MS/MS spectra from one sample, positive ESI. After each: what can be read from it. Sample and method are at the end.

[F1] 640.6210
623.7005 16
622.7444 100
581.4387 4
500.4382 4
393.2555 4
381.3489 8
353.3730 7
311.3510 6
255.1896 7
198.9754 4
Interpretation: Ion formula probably C40H82NO4+. This scan alone may not settle the call. Some main peaks are unassigned, so the spectrum may be mixed. tR 69.2 min.

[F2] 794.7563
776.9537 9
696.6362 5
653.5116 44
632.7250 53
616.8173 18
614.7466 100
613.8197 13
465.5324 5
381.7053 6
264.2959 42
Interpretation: Ion formula probably C50H100NO5+. This scan alone may not settle the call. tR 69.2 min.

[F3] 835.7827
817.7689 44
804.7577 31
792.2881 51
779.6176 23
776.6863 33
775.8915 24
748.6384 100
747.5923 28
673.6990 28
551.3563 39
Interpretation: Ion formula probably C52H103N2O5+. Another ion of the same compound would help confirm this. tR 69.2 min.

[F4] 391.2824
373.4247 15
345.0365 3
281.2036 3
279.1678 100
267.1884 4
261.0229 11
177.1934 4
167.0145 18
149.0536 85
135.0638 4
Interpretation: Ion formula probably C24H39O4+. This scan alone may not settle the call. Some main peaks are unassigned, so the spectrum may be mixed. tR 69.3 min.

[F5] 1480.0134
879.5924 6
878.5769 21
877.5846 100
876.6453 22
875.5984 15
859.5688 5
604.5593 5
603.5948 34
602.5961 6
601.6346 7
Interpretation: Ion formula probably C81H150NaO17P2+. This scan alone may not settle the call. Some main peaks are unassigned, so the spectrum may be mixed. tR 69.3 min.

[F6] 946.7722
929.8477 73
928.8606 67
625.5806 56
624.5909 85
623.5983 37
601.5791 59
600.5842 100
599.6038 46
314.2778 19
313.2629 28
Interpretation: Ion formula probably C61H102NO6+. The selected precursor is its M+2 isotope peak. Estimated probability 0.77. tR 69.4 min.

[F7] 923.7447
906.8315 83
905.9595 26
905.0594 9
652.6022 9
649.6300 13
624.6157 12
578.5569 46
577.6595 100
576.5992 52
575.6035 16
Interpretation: Ion formula probably C57H104KO6+. This scan alone may not settle the call. tR 69.5 min.

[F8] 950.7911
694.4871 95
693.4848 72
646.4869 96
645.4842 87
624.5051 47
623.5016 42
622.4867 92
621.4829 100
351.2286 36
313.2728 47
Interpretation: Formula: undetermined. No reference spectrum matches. tR 69.5 min.

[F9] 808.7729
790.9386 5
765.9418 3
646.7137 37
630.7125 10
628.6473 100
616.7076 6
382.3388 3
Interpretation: Ion formula probably C51H102NO5+. This scan alone may not settle the call. tR 69.6 min.

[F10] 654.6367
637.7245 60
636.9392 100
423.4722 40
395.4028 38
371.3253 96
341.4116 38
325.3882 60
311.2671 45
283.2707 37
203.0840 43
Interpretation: Ion formula probably C41H84NO4+. This scan alone may not settle the call. Some main peaks are unassigned, so the spectrum may be mixed. tR 69.7 min.

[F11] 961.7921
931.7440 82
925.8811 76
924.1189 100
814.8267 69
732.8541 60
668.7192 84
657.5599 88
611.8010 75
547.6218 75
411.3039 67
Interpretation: Ion formula probably C61H105N2O6+. Another ion of the same compound would help confirm this. tR 69.8 min.

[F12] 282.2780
282.2789 100 precursor
265.2522 40 C18H33O+ (loss of NH3)
247.2417 51 C18H31+ (loss of H2O + NH3)
149.1323 23 C11H17+
135.1167 27 C10H15+
121.1011 19 C9H13+
114.0912 25 C6H12NO+
111.1168 21 C8H15+
97.1011 32 C7H13+
95.0855 22 C7H11+
Interpretation: A weak lead: FA 18:1 amide, C18H35NO, [M+H]+. Estimated probability 0.53. tR 69.8 min.

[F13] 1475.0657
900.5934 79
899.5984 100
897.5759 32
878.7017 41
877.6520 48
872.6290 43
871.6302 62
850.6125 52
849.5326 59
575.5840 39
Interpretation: Ion formula probably C81H154NO17P2+. This scan alone may not settle the call. Some main peaks are unassigned, so the spectrum may be mixed. tR 69.9 min.

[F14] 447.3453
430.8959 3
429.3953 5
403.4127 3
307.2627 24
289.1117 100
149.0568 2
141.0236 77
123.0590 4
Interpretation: Ion formula probably C28H47O4+. This scan alone may not settle the call. Some main peaks are unassigned, so the spectrum may be mixed. tR 70.0 min.

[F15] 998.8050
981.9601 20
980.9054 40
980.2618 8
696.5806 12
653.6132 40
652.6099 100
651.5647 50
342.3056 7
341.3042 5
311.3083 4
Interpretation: Ion formula probably C65H106NO6+. The selected precursor is its M+2 isotope peak. tR 70.1 min.

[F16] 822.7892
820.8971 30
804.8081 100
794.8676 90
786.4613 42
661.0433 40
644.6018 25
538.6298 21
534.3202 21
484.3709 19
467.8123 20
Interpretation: Ion formula probably C52H104NO5+. This scan alone may not settle the call. tR 70.1 min.

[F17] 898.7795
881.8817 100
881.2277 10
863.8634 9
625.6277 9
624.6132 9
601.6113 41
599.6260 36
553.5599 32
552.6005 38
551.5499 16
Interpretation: Ion formula probably C57H104NO6+. This scan alone may not settle the call. tR 70.2 min.

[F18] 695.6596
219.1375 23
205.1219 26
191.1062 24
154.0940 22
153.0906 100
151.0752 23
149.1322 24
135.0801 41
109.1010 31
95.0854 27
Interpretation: By mass alone: 149.1322 C11H17+, 135.0801 C9H11O+, 109.1010 C8H13+, 95.0854 C7H11+. Formula: undetermined. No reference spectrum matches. tR 70.2 min.

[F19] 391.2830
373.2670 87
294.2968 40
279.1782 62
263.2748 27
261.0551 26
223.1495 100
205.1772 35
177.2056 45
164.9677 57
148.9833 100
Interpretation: Ion formula probably C24H39O4+. This scan alone may not settle the call. Some main peaks are unassigned, so the spectrum may be mixed. tR 70.3 min.

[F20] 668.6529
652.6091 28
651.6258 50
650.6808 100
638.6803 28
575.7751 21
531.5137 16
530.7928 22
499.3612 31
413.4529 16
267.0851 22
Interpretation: Ion formula probably C42H86NO4+. tR 70.3 min.

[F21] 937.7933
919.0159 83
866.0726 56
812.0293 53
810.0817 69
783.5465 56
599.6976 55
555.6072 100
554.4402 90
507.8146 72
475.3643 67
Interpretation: Ion formula probably C59H105N2O6+. Another ion of the same compound would help confirm this. tR 70.3 min.

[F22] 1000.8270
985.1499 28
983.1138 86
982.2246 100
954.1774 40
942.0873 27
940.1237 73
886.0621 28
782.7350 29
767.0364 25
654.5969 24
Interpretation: Ion formula probably C65H110NO6+. tR 70.4 min.

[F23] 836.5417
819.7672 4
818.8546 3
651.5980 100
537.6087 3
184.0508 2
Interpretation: Composition C46H79NO10P+; not identified further. This scan alone may not settle the call. tR 70.4 min.

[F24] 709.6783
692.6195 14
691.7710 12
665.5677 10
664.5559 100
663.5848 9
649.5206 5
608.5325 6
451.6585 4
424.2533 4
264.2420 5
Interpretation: Ion formula probably C44H89N2O4+. Another ion of the same compound would help confirm this. Some main peaks are unassigned, so the spectrum may be mixed. tR 70.5 min.

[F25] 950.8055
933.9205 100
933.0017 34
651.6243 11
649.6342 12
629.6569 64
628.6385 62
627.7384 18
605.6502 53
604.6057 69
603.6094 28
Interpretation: Ion formula probably C61H106NO6+. The selected precursor is its M+2 isotope peak. tR 70.5 min.

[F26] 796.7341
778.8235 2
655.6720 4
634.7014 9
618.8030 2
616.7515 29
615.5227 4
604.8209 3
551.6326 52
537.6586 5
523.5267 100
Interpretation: Composition C49H98NO6+; not identified further. This scan alone may not settle the call. tR 70.6 min.

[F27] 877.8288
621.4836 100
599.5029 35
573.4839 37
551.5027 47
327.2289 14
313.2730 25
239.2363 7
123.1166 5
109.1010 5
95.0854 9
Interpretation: Ion formula probably C55H109N2O5+. Another ion of the same compound would help confirm this. tR 70.6 min.

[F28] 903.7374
903.7390 100 precursor
647.5001 31 C41H68NaO4+
621.4835 36 C39H66NaO4+
599.5013 44
577.5188 58 C37H69O4+
339.2889 22 C21H39O3+
313.2731 30 C19H37O3+
109.1011 37 C8H13+
95.0855 55 C7H11+
91.0542 22 C7H7+
Interpretation: Likely formula C57H100O6 ([M+Na]+, ion C57H100NaO6+). Likely class: Glycerolipids. This scan alone may not settle the call. Estimated probability 0.91. tR 70.7 min.

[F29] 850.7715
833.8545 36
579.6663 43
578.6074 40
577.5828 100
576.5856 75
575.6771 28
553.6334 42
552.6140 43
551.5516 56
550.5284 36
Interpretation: Ion formula probably C53H102NO6+. The selected precursor is its M+2 isotope peak. tR 70.8 min.

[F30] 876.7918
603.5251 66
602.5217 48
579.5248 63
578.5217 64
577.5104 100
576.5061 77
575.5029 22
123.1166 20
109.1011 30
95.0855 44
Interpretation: By mass alone: 123.1166 C9H15+, 109.1011 C8H13+, 95.0855 C7H11+. Formula: undetermined. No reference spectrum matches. tR 70.8 min.

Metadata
Sample origin: Mus musculus
Instrument: LTQ Orbitrap Velos
Study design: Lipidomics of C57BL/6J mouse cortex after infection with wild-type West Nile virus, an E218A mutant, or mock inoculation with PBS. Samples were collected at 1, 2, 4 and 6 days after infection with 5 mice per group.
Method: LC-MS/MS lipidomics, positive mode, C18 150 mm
Time: 2 days
Extract: MPLEx chloroform/methanol, lipid phase
Strain: C57BL/6J
Material: brain cortex
Treatment: West Nile virus E218A mutant
Data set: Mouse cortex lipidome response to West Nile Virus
Tags: omics, lipidomics, WNV
